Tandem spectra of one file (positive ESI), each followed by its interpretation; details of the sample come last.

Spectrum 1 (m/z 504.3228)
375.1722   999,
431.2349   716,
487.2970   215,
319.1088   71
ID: Tentative composition C29H47NO4P+. Confidence 0.59. RT 369 s.
Fragment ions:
- 319.1088 C17H20O4P+
- 375.1722 C21H28O4P+
- 431.2349 C25H36O4P+
- 487.2970 C29H44O4P+
Possible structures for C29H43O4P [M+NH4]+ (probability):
- CC(C)(C)c1cc2c(c(C(C)(C)C)c1)OP(=O)(O)Oc1c(cc(C(C)(C)C)cc1C(C)(C)C)C2: 47%
- something else: 53%

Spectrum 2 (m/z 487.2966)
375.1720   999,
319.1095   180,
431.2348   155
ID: [M+H]+ of C29H43O4P; best candidate, uncertain: CC(C)(C)c1cc2c(c(C(C)(C)C)c1)OP(=O)(O)Oc1c(cc(C(C)(C)C)cc1C(C)(C)C)C2. Likely class: Organic phosphoric acids and derivatives. Confidence 0.54. RT 370 s.
Fragment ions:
- 319.1095 C17H20O4P+
- 375.1720 C21H28O4P+
- 431.2348 C25H36O4P+
Possible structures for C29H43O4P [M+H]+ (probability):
- CC(C)(C)c1cc2c(c(C(C)(C)C)c1)OP(=O)(O)Oc1c(cc(C(C)(C)C)cc1C(C)(C)C)C2: 54%
- CC(C)(C)c1ccc2c(C(C)(C)C)c1Cc1c(C(C)(C)C)ccc(c1C(C)(C)C)OP(=O)(O)O2: 4%
- COP1(=O)Oc2c(cc(C(C)(C)C)cc2C(C)(C)C)-c2cc(C(C)(C)C)cc(C(C)(C)C)c2O1: 4%
- CC(C)(C)c1cc2c(c(C(C)(C)C)c1)Cc1c(cc(C(C)(C)C)cc1C(C)(C)C)OP(=O)(O)O2: 4%
- something else: 34%

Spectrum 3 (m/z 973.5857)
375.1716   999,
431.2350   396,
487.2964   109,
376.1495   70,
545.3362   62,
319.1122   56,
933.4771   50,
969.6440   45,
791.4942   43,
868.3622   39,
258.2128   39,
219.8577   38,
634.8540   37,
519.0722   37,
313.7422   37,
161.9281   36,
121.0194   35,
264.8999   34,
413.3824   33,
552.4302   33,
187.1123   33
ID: Tentative composition C58H87O8P2+. A better scan would help confirm this. Confidence 0.82. RT 371 s.
Fragment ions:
- 319.1122 C24H15O+
- 375.1716 C21H28O4P+
- 545.3362 C25H55O8P2+
Possible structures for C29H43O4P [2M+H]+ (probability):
- CC(C)(C)c1cc2c(c(C(C)(C)C)c1)OP(=O)(O)Oc1c(cc(C(C)(C)C)cc1C(C)(C)C)C2: 30%
- something else: 70%

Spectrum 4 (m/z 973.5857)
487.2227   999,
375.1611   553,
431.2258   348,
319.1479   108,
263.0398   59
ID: Tentative composition C58H87O8P2+. A better scan would help confirm this. RT 372 s.

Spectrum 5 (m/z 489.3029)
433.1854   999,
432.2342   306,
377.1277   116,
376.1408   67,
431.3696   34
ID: Tentative composition C29H44O4P+. The selected precursor is its M+2 isotope peak. RT 374 s.

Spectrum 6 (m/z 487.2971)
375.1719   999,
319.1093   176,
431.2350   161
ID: [M+H]+ of C29H43O4P; best candidate, uncertain: CC(C)(C)c1cc2c(c(C(C)(C)C)c1)OP(=O)(O)Oc1c(cc(C(C)(C)C)cc1C(C)(C)C)C2. Likely class: Organic phosphoric acids and derivatives. Confidence 0.54. RT 380 s.
Fragment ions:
- 319.1093 C17H20O4P+
- 375.1719 C21H28O4P+
- 431.2350 C25H36O4P+
Possible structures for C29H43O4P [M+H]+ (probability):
- CC(C)(C)c1cc2c(c(C(C)(C)C)c1)OP(=O)(O)Oc1c(cc(C(C)(C)C)cc1C(C)(C)C)C2: 54%
- CC(C)(C)c1ccc2c(C(C)(C)C)c1Cc1c(C(C)(C)C)ccc(c1C(C)(C)C)OP(=O)(O)O2: 4%
- COP1(=O)Oc2c(cc(C(C)(C)C)cc2C(C)(C)C)-c2cc(C(C)(C)C)cc(C(C)(C)C)c2O1: 4%
- CC(C)(C)c1cc2c(c(C(C)(C)C)c1)Cc1c(cc(C(C)(C)C)cc1C(C)(C)C)OP(=O)(O)O2: 4%
- something else: 34%

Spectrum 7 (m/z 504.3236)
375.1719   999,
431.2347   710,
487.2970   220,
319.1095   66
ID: Tentative composition C29H47NO4P+. Confidence 0.59. RT 380 s.
Fragment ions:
- 319.1095 C17H20O4P+
- 375.1719 C21H28O4P+
- 431.2347 C25H36O4P+
- 487.2970 C29H44O4P+
Possible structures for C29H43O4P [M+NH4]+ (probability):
- CC(C)(C)c1cc2c(c(C(C)(C)C)c1)OP(=O)(O)Oc1c(cc(C(C)(C)C)cc1C(C)(C)C)C2: 47%
- something else: 53%

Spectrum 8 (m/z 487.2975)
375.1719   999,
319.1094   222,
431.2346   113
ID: [M+H]+ of C29H43O4P; best candidate, uncertain: CC(C)(C)c1cc2c(c(C(C)(C)C)c1)OP(=O)(O)Oc1c(cc(C(C)(C)C)cc1C(C)(C)C)C2. Likely class: Organic phosphoric acids and derivatives. Confidence 0.54. RT 390 s.
Fragment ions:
- 319.1094 C17H20O4P+
- 375.1719 C21H28O4P+
- 431.2346 C25H36O4P+
Possible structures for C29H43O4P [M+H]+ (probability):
- CC(C)(C)c1cc2c(c(C(C)(C)C)c1)OP(=O)(O)Oc1c(cc(C(C)(C)C)cc1C(C)(C)C)C2: 54%
- CC(C)(C)c1ccc2c(C(C)(C)C)c1Cc1c(C(C)(C)C)ccc(c1C(C)(C)C)OP(=O)(O)O2: 4%
- COP1(=O)Oc2c(cc(C(C)(C)C)cc2C(C)(C)C)-c2cc(C(C)(C)C)cc(C(C)(C)C)c2O1: 4%
- CC(C)(C)c1cc2c(c(C(C)(C)C)c1)Cc1c(cc(C(C)(C)C)cc1C(C)(C)C)OP(=O)(O)O2: 4%
- something else: 34%

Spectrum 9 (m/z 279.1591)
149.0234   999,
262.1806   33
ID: C16H23O4+; most likely C16H22O4 as [M+H]+. No structure assigned. Likely class: Benzene and substituted derivatives. Confidence 0.98. RT 391 s.
Fragment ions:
- 149.0234 C8H5O3+
Possible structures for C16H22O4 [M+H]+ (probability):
- Dibutyl phthalate, CCCCOC(=O)c1ccccc1C(=O)OCCCC: 30%
- Diisobutyl phthalate, CC(C)COC(=O)c1ccccc1C(=O)OCC(C)C: 11%
- MEHP, CCCCC(CC)COC(=O)c1ccccc1C(=O)O: 7%
- Octyl hydrogen phthalate, CCCCCCCCOC(=O)c1ccccc1C(=O)O: 5%
- something else: 47%

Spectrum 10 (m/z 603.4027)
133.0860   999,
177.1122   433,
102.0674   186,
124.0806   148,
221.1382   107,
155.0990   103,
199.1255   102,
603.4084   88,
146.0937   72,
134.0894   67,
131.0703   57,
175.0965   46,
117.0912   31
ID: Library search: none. Formula: undetermined. Low-mass fragments fit 133.0860 C6H13O3+, 131.0703 C6H11O3+. Often a marker: 133.0860 (polyethylene glycol unit); isomers are possible. RT 400 s.

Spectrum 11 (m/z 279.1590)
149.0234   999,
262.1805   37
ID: C16H23O4+; most likely C16H22O4 as [M+H]+. No structure assigned. Likely class: Benzene and substituted derivatives. Confidence 0.70. RT 402 s.
Fragment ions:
- 149.0234 C8H5O3+
Possible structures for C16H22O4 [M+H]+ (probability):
- Dibutyl phthalate, CCCCOC(=O)c1ccccc1C(=O)OCCCC: 29%
- Diisobutyl phthalate, CC(C)COC(=O)c1ccccc1C(=O)OCC(C)C: 8%
- Octyl hydrogen phthalate, CCCCCCCCOC(=O)c1ccccc1C(=O)O: 5%
- something else: 58%

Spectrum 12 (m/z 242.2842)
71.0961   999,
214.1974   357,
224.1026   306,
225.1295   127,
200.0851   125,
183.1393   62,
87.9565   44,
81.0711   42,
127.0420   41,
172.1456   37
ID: Tentative composition C16H36N+. Much of the strong signal is not assigned to this ion. RT 410 s.

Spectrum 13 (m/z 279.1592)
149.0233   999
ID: C16H23O4+; most likely C16H22O4 as [M+H]+. No structure assigned. Likely class: Benzene and substituted derivatives. Confidence 0.77. RT 414 s.
Fragment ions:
- 149.0233 C8H5O3+
Possible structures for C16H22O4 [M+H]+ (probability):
- Dibutyl phthalate, CCCCOC(=O)c1ccccc1C(=O)OCCCC: 27%
- Diisobutyl phthalate, CC(C)COC(=O)c1ccccc1C(=O)OCC(C)C: 6%
- Octyl hydrogen phthalate, CCCCCCCCOC(=O)c1ccccc1C(=O)O: 6%
- something else: 61%

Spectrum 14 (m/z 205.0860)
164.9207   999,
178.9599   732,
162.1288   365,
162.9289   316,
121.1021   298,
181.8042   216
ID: Reads as inorganic or metal-containing ion. Confidence 0.80. RT 415 s.

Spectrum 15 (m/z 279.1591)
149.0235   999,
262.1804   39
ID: C16H23O4+; most likely C16H22O4 as [M+H]+. No structure assigned. Likely class: Benzene and substituted derivatives. Confidence 0.98. RT 423 s.
Fragment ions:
- 149.0235 C8H5O3+
Possible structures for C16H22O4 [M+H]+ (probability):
- Dibutyl phthalate, CCCCOC(=O)c1ccccc1C(=O)OCCCC: 30%
- Diisobutyl phthalate, CC(C)COC(=O)c1ccccc1C(=O)OCC(C)C: 11%
- MEHP, CCCCC(CC)COC(=O)c1ccccc1C(=O)O: 7%
- Octyl hydrogen phthalate, CCCCCCCCOC(=O)c1ccccc1C(=O)O: 5%
- something else: 47%

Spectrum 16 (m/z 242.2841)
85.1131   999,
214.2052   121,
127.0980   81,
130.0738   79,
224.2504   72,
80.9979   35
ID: Tentative composition C16H36N+. RT 428 s.

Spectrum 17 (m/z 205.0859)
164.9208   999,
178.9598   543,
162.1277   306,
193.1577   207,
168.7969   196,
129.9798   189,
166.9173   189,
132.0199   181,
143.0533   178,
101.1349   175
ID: Reads as inorganic or metal-containing ion. A better scan would help confirm this. Confidence 0.78. RT 430 s.

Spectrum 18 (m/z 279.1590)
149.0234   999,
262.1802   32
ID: C16H23O4+; most likely C16H22O4 as [M+H]+. No structure assigned. Likely class: Benzene and substituted derivatives. Confidence 0.77. RT 432 s.
Fragment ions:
- 149.0234 C8H5O3+
Possible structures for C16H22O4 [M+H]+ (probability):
- Dibutyl phthalate, CCCCOC(=O)c1ccccc1C(=O)OCCCC: 29%
- Diisobutyl phthalate, CC(C)COC(=O)c1ccccc1C(=O)OCC(C)C: 8%
- Octyl hydrogen phthalate, CCCCCCCCOC(=O)c1ccccc1C(=O)O: 6%
- MEHP, CCCCC(CC)COC(=O)c1ccccc1C(=O)O: 5%
- something else: 52%

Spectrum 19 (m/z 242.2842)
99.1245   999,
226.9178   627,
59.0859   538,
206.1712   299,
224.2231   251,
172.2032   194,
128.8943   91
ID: Ion formula C16H36N+; adduct and structure open. RT 438 s.

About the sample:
Sample origin: Homo sapiens
Mass spectrometer: LTQ Orbitrap Velos
Treatment: Zika virus infection
Strain: Huh7 cell line
Material: cultured cells (lipid extract)
Time: 24 h post infection
Method: positive ion mode lipidomics, LC-MS/MS
Project: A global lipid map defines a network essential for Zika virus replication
Tags: lipidomics, Zika virus
